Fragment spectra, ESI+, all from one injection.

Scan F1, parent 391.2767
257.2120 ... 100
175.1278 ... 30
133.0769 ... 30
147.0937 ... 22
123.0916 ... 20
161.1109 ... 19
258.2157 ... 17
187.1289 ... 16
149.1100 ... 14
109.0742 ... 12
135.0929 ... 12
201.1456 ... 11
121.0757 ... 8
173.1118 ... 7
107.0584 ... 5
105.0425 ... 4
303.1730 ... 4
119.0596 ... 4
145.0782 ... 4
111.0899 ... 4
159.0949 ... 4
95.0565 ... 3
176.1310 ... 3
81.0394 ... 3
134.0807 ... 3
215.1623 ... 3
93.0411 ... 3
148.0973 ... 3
Tentative composition C26H35N2O+. Eluted at 6.3 min.

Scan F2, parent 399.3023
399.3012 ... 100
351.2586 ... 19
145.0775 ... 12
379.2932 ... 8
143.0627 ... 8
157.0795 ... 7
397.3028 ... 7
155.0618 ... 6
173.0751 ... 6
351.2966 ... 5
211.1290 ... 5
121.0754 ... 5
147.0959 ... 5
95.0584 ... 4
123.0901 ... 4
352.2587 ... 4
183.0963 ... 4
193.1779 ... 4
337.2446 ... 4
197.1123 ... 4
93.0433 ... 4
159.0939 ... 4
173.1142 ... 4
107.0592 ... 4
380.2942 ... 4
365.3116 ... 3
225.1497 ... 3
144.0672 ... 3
Mass differences fit HF to 379.2932, H2S to 365.3116, CH4S to 351.2966. Formula: undetermined. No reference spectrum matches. Eluted at 6.3 min.

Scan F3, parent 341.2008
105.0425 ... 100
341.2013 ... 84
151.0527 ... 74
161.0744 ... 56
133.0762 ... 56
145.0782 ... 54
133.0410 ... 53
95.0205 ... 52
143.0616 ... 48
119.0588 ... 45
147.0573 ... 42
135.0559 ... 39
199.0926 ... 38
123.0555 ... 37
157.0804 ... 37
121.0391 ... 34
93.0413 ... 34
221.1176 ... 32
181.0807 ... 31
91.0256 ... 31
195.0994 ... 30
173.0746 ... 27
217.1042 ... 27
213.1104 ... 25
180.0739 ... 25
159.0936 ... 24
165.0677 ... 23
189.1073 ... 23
Formula: undetermined. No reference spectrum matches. Eluted at 1.0 min.

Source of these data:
Organism listed for the study: Rivulariaceae
Mass spectrometer: maXis
Method: C18 reversed phase LC-MS/MS, maXis Q-TOF, ESI
Title: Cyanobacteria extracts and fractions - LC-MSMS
Tags: Rivulariaceae, Cyanobacteria
